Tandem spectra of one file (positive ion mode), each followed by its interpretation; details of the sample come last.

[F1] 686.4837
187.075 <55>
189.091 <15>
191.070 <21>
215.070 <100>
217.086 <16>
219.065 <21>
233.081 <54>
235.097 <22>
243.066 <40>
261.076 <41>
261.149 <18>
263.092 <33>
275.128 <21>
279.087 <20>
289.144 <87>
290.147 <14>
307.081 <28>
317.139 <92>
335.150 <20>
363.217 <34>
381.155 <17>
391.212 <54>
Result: Ion formula probably C37H68NO10+. A better scan would help confirm this. Elutes at 7.3 min.
Annotated peaks: 363.217 = C21H31O5+; 335.150 = C18H23O6+; 317.139 = C18H21O5+; 307.081 = C15H15O7+; 289.144 = C17H21O4+; 279.087 = C14H15O6+; 275.128 = C16H19O4+; 263.092 = C14H15O5+; 261.149 = C16H21O3+; 261.076 = C14H13O5+; 243.066 = C14H11O4+; 235.097 = C13H15O4+; 233.081 = C13H13O4+; 219.065 = C12H11O4+; 217.086 = C13H13O3+; 215.070 = C13H11O3+; 191.070 = C11H11O3+; 189.091 = C12H13O2+; 187.075 = C12H11O2+

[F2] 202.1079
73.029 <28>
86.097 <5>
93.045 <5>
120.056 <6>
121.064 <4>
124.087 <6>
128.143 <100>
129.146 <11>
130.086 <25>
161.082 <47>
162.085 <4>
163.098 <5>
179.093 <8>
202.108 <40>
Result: Ion formula C9H16NO4+; adduct and structure open. A better scan would help confirm this. Elutes at 7.5 min.

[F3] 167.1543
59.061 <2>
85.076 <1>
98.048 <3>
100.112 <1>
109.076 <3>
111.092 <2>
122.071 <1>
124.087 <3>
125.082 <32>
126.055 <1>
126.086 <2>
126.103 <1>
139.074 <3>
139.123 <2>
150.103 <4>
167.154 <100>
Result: Ion formula probably C10H19N2+. This ion alone may not settle the call. Elutes at 7.7 min.

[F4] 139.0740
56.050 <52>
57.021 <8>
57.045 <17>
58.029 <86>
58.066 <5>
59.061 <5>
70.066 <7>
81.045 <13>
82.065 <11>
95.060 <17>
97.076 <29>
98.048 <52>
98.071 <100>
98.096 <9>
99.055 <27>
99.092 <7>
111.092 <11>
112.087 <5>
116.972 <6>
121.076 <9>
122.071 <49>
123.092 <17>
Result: Fragments with one fitting formula: 122.071 C6H8N3+, 99.055 C4H7N2O+, 98.071 C4H8N3+, 97.076 C5H9N2+, 95.060 C5H7N2+, 82.065 C5H8N+, 81.045 C4H5N2+, 70.066 C4H8N+, 58.066 C3H8N+. Elutes at 7.7 min.

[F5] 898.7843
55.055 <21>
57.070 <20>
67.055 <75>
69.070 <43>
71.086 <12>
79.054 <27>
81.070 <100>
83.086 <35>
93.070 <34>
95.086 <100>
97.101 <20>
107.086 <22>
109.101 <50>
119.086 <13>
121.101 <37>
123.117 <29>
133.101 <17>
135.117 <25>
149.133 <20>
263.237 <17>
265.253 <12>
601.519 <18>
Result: Ion formula probably C57H104NO6+. Elutes at 7.6 min.
Annotated peaks: 601.519 = C39H69O4+; 265.253 = C18H33O+; 263.237 = C18H31O+; 149.133 = C11H17+; 135.117 = C10H15+; 133.101 = C10H13+; 123.117 = C9H15+; 121.101 = C9H13+; 119.086 = C9H11+; 109.101 = C8H13+; 107.086 = C8H11+; 97.101 = C7H13+; 95.086 = C7H11+; 93.070 = C7H9+; 83.086 = C6H11+; 81.070 = C6H9+; 79.054 = C6H7+; 71.086 = C5H11+; 69.070 = C5H9+; 67.055 = C5H7+; 57.070 = C4H9+; 55.055 = C4H7+

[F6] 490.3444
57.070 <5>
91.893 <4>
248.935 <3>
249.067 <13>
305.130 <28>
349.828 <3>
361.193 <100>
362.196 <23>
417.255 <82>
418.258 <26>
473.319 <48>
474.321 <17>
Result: Ion formula probably C29H49NO3P+. Likely class: Benzene and substituted derivatives. A better scan would help confirm this. Elutes at 7.3 min.
Annotated peaks: 473.319 = C29H46O3P+ (NH3 lost); 417.255 = C25H38O3P+ (C4H11N lost); 361.193 = C21H30O3P+; 305.130 = C17H22O3P+; 249.067 = C13H14O3P+; 57.070 = C4H9+
Possible structures for C29H45O3P [M+NH4]+ (probability): bis(2,4-ditert-butylphenyl) methyl phosphite, COP(Oc1ccc(C(C)(C)C)cc1C(C)(C)C)Oc1ccc(C(C)(C)C)cc1C(C)(C)C 0.29; CC(C)(C)c1ccc(OP(C)(=O)Oc2ccc(C(C)(C)C)cc2C(C)(C)C)c(C(C)(C)C)c1 0.08; not listed 0.63

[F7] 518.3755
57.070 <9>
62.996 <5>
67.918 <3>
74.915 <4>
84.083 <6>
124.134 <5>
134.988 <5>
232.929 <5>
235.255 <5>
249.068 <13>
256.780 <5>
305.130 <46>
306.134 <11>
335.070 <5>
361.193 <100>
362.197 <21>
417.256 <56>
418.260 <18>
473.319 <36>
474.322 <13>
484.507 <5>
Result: Mass differences fit C2H7N to 473.319. Ranked ion formulas (unconfirmed): C31H53NO3P+ 0.13. Elutes at 7.3 min.

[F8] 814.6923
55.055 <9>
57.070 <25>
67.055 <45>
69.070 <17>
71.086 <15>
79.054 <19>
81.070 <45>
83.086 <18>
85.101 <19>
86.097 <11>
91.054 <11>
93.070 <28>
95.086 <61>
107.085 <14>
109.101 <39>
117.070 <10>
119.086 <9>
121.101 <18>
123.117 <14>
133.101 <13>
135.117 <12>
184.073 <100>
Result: Fragments with one fitting formula: 135.117 C10H15+, 133.101 C10H13+, 123.117 C9H15+, 121.101 C9H13+, 119.086 C9H11+, 117.070 C9H9+, 109.101 C8H13+, 107.085 C8H11+, 95.086 C7H11+, 93.070 C7H9+, 91.054 C7H7+, 86.097 C5H12N+, 85.101 C6H13+, 83.086 C6H11+, 81.070 C6H9+, 79.054 C6H7+, 71.086 C5H11+, 69.070 C5H9+, 67.055 C5H7+, 57.070 C4H9+, 55.055 C4H7+. Elutes at 7.4 min.

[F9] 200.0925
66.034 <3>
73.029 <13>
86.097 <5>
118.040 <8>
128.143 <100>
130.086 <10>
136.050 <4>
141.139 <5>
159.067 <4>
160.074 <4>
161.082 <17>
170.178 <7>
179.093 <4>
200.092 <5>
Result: Fragments with one fitting formula: 161.082 C8H9N4+, 130.086 C6H12NO2+, 118.040 C6H4N3+, 73.029 C3H5O2+. Elutes at 7.7 min.

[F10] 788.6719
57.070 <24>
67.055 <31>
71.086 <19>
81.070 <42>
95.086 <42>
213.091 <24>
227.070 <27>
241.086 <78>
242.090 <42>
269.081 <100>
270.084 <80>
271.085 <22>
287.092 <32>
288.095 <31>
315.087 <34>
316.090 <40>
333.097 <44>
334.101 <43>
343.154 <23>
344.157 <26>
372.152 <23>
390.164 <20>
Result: Ion formula probably C47H91NNaO6+. This ion alone may not settle the call. Elutes at 7.5 min.

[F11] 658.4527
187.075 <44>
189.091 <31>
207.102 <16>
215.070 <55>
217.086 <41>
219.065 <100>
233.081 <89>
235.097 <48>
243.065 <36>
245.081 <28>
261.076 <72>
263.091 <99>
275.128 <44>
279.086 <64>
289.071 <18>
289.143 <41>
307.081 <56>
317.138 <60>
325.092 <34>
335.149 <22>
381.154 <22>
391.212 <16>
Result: No annotation. Elutes at 7.3 min.

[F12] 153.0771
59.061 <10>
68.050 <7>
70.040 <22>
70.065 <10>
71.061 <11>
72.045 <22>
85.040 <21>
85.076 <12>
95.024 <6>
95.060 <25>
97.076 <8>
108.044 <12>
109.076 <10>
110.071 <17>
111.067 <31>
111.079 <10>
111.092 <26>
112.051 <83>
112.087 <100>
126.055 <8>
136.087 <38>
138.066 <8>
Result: Ion formula probably C6H9N4O+. Elutes at 7.7 min.
Annotated peaks: 112.051 = C4H6N3O+ (C2H3N lost); 111.067 = C4H7N4+ (C2H2O lost); 110.071 = C5H8N3+ (HNCO lost); 97.076 = C5H9N2+ (CN2O lost); 95.060 = C5H7N2+ (CH2N2O lost); 95.024 = C4H3N2O+ (C2H6N2 lost); 85.076 = C4H9N2+ (C2N2O lost); 85.040 = C3H5N2O+ (C3H4N2 lost); 72.045 = C3H6NO+ (C3H3N3 lost); 71.061 = C3H7N2+ (C3H2N2O lost); 70.065 = C4H8N+ (C2HN3O lost); 68.050 = C4H6N+ (C2H3N3O lost); 59.061 = C2H7N2+ (C4H2N2O lost)

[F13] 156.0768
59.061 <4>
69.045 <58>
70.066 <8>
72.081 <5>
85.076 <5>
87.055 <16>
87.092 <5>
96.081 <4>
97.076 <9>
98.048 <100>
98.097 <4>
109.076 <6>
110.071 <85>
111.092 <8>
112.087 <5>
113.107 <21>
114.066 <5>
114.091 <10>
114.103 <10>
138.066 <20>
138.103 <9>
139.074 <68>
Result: Likely histidine, NC(Cc1c[nH]cn1)C(=O)O (C6H9N3O2, [M+H]+). Elutes at 7.6 min.
Annotated peaks: 139.074 = C6H9N3O+•; 138.066 = C6H8N3O+ (H2O lost); 114.066 = C4H8N3O+ (C2H2O lost); 112.087 = C5H10N3+ (CO2 lost); 110.071 = C5H8N3+ histidine immonium; 97.076 = C5H9N2+ (CHNO2 lost); 87.055 = C3H7N2O+ (C3H3NO lost); 85.076 = C4H9N2+ (C2HNO2 lost); 72.081 = C4H10N+ (C2N2O2 lost); 70.066 = C4H8N+ (C2H2N2O2 lost); 69.045 = C3H5N2+ (C3H5NO2 lost); 59.061 = C2H7N2+ (C4H3NO2 lost)
Possible structures for C6H9N3O2 [M+H]+ (probability): histidine, NC(Cc1c[nH]cn1)C(=O)O 0.76; not listed 0.24

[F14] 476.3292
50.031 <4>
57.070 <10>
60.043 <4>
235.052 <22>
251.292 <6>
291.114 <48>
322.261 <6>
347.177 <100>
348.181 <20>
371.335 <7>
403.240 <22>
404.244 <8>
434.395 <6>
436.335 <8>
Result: Tentatively bis(2,4-ditert-butylphenyl) hydrogen phosphite, CC(C)(C)c1ccc(OP(O)Oc2ccc(C(C)(C)C)cc2C(C)(C)C)c(C(C)(C)C)c1 (C28H43O3P, [M+NH4]+). Likely class: Benzene and substituted derivatives. Elutes at 7.4 min.
Annotated peaks: 403.240 = C24H36O3P+ (C4H11N lost); 347.177 = C20H28O3P+; 291.114 = C16H20O3P+; 235.052 = C12H12O3P+; 57.070 = C4H9+
Possible structures for C28H43O3P [M+NH4]+ (probability): bis(2,4-ditert-butylphenyl) hydrogen phosphite, CC(C)(C)c1ccc(OP(O)Oc2ccc(C(C)(C)C)cc2C(C)(C)C)c(C(C)(C)C)c1 0.57; not listed 0.43

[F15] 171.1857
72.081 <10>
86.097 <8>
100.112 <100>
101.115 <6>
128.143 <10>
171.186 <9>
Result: Ion C10H23N2+, likely [M+H]+ of C10H22N2; structure open. Elutes at 7.6 min.
Annotated peaks: 171.186 = C10H23N2+ (precursor); 128.143 = C8H18N+ (C2H5N lost); 100.112 = C6H14N+ (C4H9N lost); 86.097 = C5H12N+ (C5H11N lost); 72.081 = C4H10N+ (C6H13N lost)

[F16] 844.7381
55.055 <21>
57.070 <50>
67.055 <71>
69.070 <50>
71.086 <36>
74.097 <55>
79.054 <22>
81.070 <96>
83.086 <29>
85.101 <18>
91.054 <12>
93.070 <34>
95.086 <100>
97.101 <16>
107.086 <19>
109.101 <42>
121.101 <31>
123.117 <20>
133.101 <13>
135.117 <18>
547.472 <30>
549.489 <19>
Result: Ion formula probably C53H98NO6+. Elutes at 7.5 min.
Annotated peaks: 549.489 = C35H65O4+; 547.472 = C35H63O4+; 135.117 = C10H15+; 133.101 = C10H13+; 123.117 = C9H15+; 121.101 = C9H13+; 109.101 = C8H13+; 107.086 = C8H11+; 97.101 = C7H13+; 95.086 = C7H11+; 93.070 = C7H9+; 91.054 = C7H7+; 85.101 = C6H13+; 83.086 = C6H11+; 81.070 = C6H9+; 79.054 = C6H7+; 71.086 = C5H11+; 69.070 = C5H9+; 67.055 = C5H7+; 57.070 = C4H9+; 55.055 = C4H7+

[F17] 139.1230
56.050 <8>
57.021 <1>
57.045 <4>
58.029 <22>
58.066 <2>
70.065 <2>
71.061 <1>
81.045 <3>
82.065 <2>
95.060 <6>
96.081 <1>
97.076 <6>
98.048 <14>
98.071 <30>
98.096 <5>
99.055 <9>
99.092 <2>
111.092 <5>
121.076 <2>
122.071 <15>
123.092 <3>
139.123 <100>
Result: Ion formula probably C8H15N2+. The call may need more than this one scan. Elutes at 7.4 min.

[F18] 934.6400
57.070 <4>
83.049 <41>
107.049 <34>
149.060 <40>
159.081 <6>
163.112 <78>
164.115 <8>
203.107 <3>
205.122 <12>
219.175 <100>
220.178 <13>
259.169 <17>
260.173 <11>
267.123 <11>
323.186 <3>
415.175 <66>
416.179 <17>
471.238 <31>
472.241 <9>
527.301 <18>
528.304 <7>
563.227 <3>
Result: Tentatively CC(C)(C)c1cc(CCC(=O)OCC(CO)(COC(=O)CCc2cc(C(C)(C)C)c(O)c(C(C)(C)C)c2)COC(=O)CCc2cc(C(C)(C)C)c(O)c(C(C)(C)C)c2)cc(C(C)(C)C)c1O (C56H84O10, [M+NH4]+). Likely class: Benzene and substituted derivatives. Elutes at 7.4 min.
Annotated peaks: 527.301 = C31H43O7+; 471.238 = C27H35O7+; 415.175 = C23H27O7+; 267.123 = C14H19O5+; 259.169 = C17H23O2+; 219.175 = C15H23O+; 205.122 = C13H17O2+; 163.112 = C11H15O+; 159.081 = C11H11O+; 149.060 = C9H9O2+; 107.049 = C7H7O+; 83.049 = C5H7O+; 57.070 = C4H9+
Possible structures for C56H84O10 [M+NH4]+ (probability): CC(C)(C)c1cc(CCC(=O)OCC(CO)(COC(=O)CCc2cc(C(C)(C)C)c(O)c(C(C)(C)C)c2)COC(=O)CCc2cc(C(C)(C)C)c(O)c(C(C)(C)C)c2)cc(C(C)(C)C)c1O 0.68; not listed 0.32

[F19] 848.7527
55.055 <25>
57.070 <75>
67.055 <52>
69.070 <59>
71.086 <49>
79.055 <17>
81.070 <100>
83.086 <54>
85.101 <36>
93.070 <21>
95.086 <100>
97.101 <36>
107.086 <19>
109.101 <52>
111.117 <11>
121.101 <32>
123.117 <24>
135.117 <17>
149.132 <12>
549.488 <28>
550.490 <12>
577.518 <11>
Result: Fragments with one fitting formula: 149.132 C11H17+, 135.117 C10H15+, 123.117 C9H15+, 121.101 C9H13+, 111.117 C8H15+, 109.101 C8H13+, 107.086 C8H11+, 97.101 C7H13+, 95.086 C7H11+, 93.070 C7H9+, 85.101 C6H13+, 83.086 C6H11+, 81.070 C6H9+, 79.055 C6H7+, 71.086 C5H11+, 69.070 C5H9+, 67.055 C5H7+, 57.070 C4H9+, 55.055 C4H7+. Elutes at 7.6 min.

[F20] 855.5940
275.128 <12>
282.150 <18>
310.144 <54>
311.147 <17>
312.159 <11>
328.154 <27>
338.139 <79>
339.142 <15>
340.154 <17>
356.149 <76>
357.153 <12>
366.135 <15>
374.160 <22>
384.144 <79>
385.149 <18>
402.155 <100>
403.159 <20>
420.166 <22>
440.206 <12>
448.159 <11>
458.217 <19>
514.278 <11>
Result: No annotation. Elutes at 7.4 min.

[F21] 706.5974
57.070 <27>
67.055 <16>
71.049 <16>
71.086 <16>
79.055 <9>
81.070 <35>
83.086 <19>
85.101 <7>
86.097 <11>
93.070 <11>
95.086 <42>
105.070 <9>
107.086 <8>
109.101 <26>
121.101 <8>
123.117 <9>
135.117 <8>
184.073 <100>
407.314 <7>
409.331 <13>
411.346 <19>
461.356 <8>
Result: Fragments with one fitting formula: 135.117 C10H15+, 123.117 C9H15+, 121.101 C9H13+, 109.101 C8H13+, 107.086 C8H11+, 105.070 C8H9+, 95.086 C7H11+, 93.070 C7H9+, 86.097 C5H12N+, 85.101 C6H13+, 83.086 C6H11+, 81.070 C6H9+, 79.055 C6H7+, 71.086 C5H11+, 71.049 C4H7O+, 67.055 C5H7+, 57.070 C4H9+. Elutes at 7.4 min.

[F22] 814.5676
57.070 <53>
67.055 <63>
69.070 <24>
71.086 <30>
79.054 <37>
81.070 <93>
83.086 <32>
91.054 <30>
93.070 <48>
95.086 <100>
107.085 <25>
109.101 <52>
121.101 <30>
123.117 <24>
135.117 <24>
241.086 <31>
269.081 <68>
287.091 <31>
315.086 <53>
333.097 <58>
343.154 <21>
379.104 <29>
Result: Fragments with one fitting formula: 135.117 C10H15+, 123.117 C9H15+, 121.101 C9H13+, 109.101 C8H13+, 107.085 C8H11+, 95.086 C7H11+, 93.070 C7H9+, 91.054 C7H7+, 83.086 C6H11+, 81.070 C6H9+, 79.054 C6H7+, 71.086 C5H11+, 69.070 C5H9+, 67.055 C5H7+, 57.070 C4H9+. Often a marker: 91.054 (benzyl or tropylium); isomers are possible. Elutes at 7.5 min.

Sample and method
Organism or sample type: Homo sapiens
Acquired on: Q Exactive
Material: human milk
